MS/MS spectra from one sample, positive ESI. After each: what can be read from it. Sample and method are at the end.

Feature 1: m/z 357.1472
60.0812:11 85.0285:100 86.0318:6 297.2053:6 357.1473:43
Fragments with one fitting formula: 85.0285 C4H5O2+, 60.0812 C3H10N+. Ranked ion formulas (unconfirmed): C16H25N2O5S+ 0.27. It comes off at 5.6 min.

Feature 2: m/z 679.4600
73.0286:1[C3H5O2+] 79.0543:1[C6H7+] 81.0702:2[C6H9+] 87.0440:3[C4H7O2+] 89.0598:10[C4H9O2+] 93.0699:2[C7H9+] 95.0491:1[C6H7O+] 95.0855:2[C7H11+] 121.1010:1 131.0854:1[C10H11+] 133.0860:5 133.1015:1 135.1170:1[C10H15+] 357.1486:1 387.1537:3 405.1627:3 447.3474:1 679.4606:100[C33H68NaO12+ (precursor)]
[M+Na]+ of C33H68O12; best candidate, uncertain: PPG (11), CC(O)COC(C)COC(C)COC(C)COC(C)COC(C)COC(C)COC(C)COC(C)COC(C)COC(C)CO. Another ion of the same compound would help confirm this. It comes off at 5.5 min.

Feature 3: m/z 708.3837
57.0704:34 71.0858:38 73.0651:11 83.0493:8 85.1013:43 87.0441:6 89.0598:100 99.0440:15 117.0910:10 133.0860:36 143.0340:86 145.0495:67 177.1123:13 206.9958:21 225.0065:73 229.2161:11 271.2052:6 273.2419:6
Fragments with one fitting formula: 117.0910 C6H13O2+, 99.0440 C5H7O2+, 89.0598 C4H9O2+, 87.0441 C4H7O2+, 85.1013 C6H13+, 83.0493 C5H7O+, 73.0651 C4H9O+, 71.0858 C5H11+, 57.0704 C4H9+. It comes off at 5.5 min.

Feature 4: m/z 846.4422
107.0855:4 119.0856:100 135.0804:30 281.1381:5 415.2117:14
Fragments with one fitting formula: 135.0804 C9H11O+, 119.0856 C9H11+. It comes off at 5.5 min.

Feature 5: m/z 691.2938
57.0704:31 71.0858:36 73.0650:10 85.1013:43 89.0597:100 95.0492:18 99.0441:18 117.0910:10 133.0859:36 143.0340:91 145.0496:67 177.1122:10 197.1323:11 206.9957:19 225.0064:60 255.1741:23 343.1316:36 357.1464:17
Fragments with one fitting formula: 117.0910 C6H13O2+, 99.0441 C5H7O2+, 95.0492 C6H7O+, 89.0597 C4H9O2+, 85.1013 C6H13+, 73.0650 C4H9O+, 71.0858 C5H11+, 57.0704 C4H9+. It comes off at 5.5 min.

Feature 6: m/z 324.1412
67.0545:5[C5H7+] 81.0700:18[C6H9+] 83.0493:7[C5H7O+] 95.0856:7[C7H11+] 107.0855:9[C8H11+] 115.0391:11[C5H7O3+] 123.1168:58[C9H15+] 155.0315:100[C5H8NaO4+] 181.1586:12[C12H21O+] 203.1413:6[C12H20NaO+] 205.1586:6 263.1615:90 264.1647:25 265.1421:5[C13H22NaO4+ (loss of CHNO2)] 277.1406:59 278.1435:5 324.1415:31[C14H23NNaO6+ (precursor)]
C14H23NNaO6+; most likely C14H23NO6 as [M+Na]+. No structure assigned. Class: Fatty Acyls. It comes off at 5.6 min.

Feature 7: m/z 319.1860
55.0547:14[C4H7+] 67.0545:18[C5H7+] 71.0494:30[C4H7O+] 81.0700:45[C6H9+] 83.0857:17[C6H11+] 84.0445:33[C4H6NO+] 85.0648:17[C5H9O+] 95.0855:20[C7H11+] 99.0804:22[C6H11O+] 107.0855:27[C8H11+] 121.1012:16 123.1168:93[C9H15+] 125.0961:24[C8H13O+] 163.1481:71[C12H19+] 164.1515:16 181.1587:100[C12H21O+] 182.1621:25 241.1796:21
C14H27N2O6+; most likely C14H23NO6 as [M+NH4]+. No structure assigned. Class: Fatty Acyls. Another ion of the same compound would help confirm this. It comes off at 5.6 min.

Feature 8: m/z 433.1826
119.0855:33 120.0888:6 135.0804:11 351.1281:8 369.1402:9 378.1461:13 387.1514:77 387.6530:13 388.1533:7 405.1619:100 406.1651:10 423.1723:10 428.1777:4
Fragments with one fitting formula: 135.0804 C9H11O+, 119.0855 C9H11+. It comes off at 5.5 min.

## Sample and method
Species: Homo sapiens
MS platform: Q Exactive
Study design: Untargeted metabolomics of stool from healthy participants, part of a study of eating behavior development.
Extract: ethanol-water (9:1)
Method: C18 RP-UHPLC, Q Exactive, positive mode
Material: stool
Clinical group: healthy
Dataset: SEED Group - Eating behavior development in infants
